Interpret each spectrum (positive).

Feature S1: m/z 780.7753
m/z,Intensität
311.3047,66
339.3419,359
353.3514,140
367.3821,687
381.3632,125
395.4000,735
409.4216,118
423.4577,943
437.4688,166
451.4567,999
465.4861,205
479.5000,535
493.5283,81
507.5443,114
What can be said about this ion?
Ion formula probably C50H102NO4+. A better scan would help confirm this. Retention time: 73.2 min.

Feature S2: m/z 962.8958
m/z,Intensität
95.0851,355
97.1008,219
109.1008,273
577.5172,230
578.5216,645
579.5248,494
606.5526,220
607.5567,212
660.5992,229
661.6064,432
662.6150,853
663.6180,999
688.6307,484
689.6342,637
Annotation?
Ion formula probably C61H118NO6+. What was isolated is the M+2 isotope of that ion. Retention time: 73.2 min.

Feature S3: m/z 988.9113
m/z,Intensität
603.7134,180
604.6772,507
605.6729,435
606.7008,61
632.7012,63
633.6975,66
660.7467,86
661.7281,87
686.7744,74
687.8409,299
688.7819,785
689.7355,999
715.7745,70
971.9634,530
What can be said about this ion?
Ion formula probably C63H120NO6+. What was isolated is the M+2 isotope of that ion. Retention time: 73.2 min.

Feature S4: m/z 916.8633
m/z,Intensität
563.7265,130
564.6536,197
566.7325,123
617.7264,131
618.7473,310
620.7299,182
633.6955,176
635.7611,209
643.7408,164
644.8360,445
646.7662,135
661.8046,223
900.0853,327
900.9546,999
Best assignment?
Ion formula probably C59H114NO5+. A better scan would help confirm this. Retention time: 73.2 min.

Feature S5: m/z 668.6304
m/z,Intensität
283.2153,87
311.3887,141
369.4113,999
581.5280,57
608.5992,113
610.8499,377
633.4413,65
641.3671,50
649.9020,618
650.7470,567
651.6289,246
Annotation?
Composition C45H82NO2+; not identified further. A better scan would help confirm this. Retention time: 73.2 min.

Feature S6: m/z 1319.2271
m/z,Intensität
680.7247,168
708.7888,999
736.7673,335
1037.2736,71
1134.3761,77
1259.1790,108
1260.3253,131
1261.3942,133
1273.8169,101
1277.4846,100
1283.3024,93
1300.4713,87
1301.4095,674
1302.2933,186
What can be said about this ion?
Ion formula probably C90H160NO4+. This ion alone may not settle the call. Retention time: 73.3 min.

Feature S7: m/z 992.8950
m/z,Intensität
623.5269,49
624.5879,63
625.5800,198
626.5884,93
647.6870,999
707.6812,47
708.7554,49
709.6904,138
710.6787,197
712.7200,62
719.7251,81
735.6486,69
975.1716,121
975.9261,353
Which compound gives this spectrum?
Ion formula probably C65H118NO5+. Retention time: 73.3 min.

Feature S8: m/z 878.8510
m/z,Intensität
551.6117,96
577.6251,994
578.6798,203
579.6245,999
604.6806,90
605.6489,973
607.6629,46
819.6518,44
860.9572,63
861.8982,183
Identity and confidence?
Ion formula probably C56H112NO5+. A better scan would help confirm this. Retention time: 73.4 min.

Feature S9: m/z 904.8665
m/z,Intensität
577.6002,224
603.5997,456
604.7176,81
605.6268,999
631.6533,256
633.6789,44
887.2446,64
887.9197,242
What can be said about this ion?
Ion formula probably C58H114NO5+. A better scan would help confirm this. Retention time: 73.4 min.

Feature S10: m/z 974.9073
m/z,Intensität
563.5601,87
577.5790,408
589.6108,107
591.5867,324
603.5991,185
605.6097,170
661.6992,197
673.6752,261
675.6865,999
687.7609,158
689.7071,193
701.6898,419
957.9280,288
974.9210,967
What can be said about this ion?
Ion formula probably C62H120NO6+. Retention time: 73.4 min.

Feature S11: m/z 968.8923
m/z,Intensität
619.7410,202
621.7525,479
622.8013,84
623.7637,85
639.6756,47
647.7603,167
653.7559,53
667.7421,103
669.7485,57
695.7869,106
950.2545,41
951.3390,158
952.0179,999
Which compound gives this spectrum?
Ion formula probably C63H118NO5+. A better scan would help confirm this. Retention time: 73.5 min.

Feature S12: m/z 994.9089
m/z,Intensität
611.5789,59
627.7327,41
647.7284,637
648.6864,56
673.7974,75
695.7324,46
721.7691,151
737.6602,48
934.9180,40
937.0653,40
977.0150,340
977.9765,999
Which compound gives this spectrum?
Ion formula probably C65H120NO5+. This ion alone may not settle the call. Retention time: 73.5 min.

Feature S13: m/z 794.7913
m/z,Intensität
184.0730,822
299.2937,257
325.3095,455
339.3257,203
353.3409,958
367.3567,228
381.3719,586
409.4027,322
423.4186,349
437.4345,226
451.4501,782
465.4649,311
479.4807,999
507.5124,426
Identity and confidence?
No annotation. Retention time: 73.5 min.

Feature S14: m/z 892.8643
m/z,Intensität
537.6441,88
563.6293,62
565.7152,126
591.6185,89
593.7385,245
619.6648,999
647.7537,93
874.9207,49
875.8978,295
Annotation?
Ion formula probably C57H114NO5+. Retention time: 73.6 min.

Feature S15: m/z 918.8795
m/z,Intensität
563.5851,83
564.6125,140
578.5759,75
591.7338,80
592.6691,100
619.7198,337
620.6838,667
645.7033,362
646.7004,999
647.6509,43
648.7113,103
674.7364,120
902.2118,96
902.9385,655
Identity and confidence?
Ion formula probably C59H116NO5+. Retention time: 73.6 min.
Possible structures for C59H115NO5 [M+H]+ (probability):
- CCCCCCC=CCCCCCCCC(=O)OCCCCCCCCCCCCCCCCCCCC(=O)NC(CO)C(O)CCCCCCCCCCCCCCCCCCCC 6%
- CCCCCCC=CCCCCCCCC(=O)OCCCCCCCCCCCCCCCCCCCCCCCCCCCCC(=O)NC(CO)C(O)CCCCCCCCCCC 5%
- CCCCCCC=CCCCCCCCC(=O)OCCCCCCCCCCCCCCCCCCCCCCCC(=O)NC(CO)C(O)CCCCCCCCCCCCCCCC 4%
- CCCCCCC=CCCCCCCCC(=O)OCCCCCCCCCCCCCCC(=O)NC(CO)C(O)CCCCCCCCCCCCCCCCCCCCCCCCC 4%
- CCCCCCC=CCCCCCCCC(=O)OCCCCCCCCCCCCCCCCCCCCCC(=O)NC(CO)C(O)CCCCCCCCCCCCCCCCCC 4%
- something else 77%

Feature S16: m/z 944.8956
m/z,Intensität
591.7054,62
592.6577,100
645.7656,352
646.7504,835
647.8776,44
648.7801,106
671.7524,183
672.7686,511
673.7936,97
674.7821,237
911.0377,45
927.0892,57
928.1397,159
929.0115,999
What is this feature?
Ion formula probably C61H118NO5+. A better scan would help confirm this. Retention time: 73.6 min.

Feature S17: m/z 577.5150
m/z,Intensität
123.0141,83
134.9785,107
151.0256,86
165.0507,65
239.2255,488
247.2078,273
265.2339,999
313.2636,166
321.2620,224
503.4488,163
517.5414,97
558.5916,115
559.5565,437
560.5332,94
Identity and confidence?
Composition C37H69O4+; not identified further. A better scan would help confirm this. Retention time: 73.7 min.

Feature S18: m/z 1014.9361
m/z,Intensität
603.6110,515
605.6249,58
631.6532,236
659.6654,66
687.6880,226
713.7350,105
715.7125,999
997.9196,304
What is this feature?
Ion formula probably C65H124NO6+. Retention time: 73.7 min.

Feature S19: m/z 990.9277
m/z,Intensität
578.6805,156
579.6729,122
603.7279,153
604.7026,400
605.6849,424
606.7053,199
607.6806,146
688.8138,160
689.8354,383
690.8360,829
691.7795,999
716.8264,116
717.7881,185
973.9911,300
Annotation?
Ion formula probably C63H122NO6+. What was isolated is the M+2 isotope of that ion. Retention time: 73.8 min.

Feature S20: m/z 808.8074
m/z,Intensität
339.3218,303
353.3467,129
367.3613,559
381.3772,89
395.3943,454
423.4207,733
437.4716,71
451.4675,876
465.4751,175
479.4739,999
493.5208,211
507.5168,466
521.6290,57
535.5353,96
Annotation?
Ion formula probably C52H106NO4+. A better scan would help confirm this. Retention time: 73.8 min.

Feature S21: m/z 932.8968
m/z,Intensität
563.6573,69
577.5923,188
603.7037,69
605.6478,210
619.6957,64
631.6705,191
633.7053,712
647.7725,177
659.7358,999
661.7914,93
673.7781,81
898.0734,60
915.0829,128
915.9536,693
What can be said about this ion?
Ion formula probably C60H118NO5+. A better scan would help confirm this. Retention time: 73.8 min.

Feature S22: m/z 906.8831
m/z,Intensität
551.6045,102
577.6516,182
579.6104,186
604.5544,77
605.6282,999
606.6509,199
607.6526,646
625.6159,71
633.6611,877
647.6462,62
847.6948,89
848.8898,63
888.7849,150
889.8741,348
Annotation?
Ion formula probably C58H116NO5+. A better scan would help confirm this. Retention time: 73.9 min.

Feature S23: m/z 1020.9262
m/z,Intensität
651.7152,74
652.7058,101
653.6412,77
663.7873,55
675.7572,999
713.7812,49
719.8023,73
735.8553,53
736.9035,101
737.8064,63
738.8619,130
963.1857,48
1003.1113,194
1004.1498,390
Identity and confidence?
Ion formula probably C67H122NO5+. A better scan would help confirm this. Retention time: 73.9 min.

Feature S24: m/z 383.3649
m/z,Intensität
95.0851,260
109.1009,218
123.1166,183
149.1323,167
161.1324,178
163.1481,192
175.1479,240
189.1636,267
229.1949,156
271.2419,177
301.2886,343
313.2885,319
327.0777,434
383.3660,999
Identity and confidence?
Composition C28H47+; not identified further. Likely class: Steroids and steroid derivatives. Retention time: 73.9 min.
Fragment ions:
- 383.3660 C28H47+ (precursor)
- 313.2885 C23H37+
- 301.2886 C22H37+
- 271.2419 C20H31+
- 229.1949 C17H25+
- 189.1636 C14H21+
- 175.1479 C13H19+
- 163.1481 C12H19+
- 161.1324 C12H17+
- 149.1323 C11H17+
- 123.1166 C9H15+
- 109.1009 C8H13+
- 95.0851 C7H11+

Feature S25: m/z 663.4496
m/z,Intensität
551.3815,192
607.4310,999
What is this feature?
Composition C42H64O4P+; not identified further. A better scan would help confirm this. Retention time: 74.0 min.

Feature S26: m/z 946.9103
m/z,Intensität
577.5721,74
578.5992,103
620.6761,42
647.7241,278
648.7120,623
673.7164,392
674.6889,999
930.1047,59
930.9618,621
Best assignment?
Ion formula probably C61H120NO5+. A better scan would help confirm this. Retention time: 74.1 min.

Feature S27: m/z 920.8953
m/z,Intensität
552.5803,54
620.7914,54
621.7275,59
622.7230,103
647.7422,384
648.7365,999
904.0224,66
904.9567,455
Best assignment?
Ion formula probably C59H118NO5+. Retention time: 74.1 min.
Fragment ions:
- 648.7365 C45H94N+
- 647.7422 C46H95+

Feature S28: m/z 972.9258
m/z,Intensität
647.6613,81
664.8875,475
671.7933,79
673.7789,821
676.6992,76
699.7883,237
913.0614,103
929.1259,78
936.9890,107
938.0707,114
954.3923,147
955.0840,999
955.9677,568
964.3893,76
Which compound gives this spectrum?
Ion formula probably C63H122NO5+. Retention time: 74.1 min.

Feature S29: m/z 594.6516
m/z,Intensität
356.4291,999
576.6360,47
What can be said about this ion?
Composition C40H84NO+; not identified further. A better scan would help confirm this. Retention time: 74.1 min.

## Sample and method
Species: Homo sapiens
Acquired on: LTQ Orbitrap Velos
Treatment: MERS-CoV delta35 mutant infection
Time: 18 hours
Method: lipidomics, positive mode
Material: Calu-3 2B4 cells
Title: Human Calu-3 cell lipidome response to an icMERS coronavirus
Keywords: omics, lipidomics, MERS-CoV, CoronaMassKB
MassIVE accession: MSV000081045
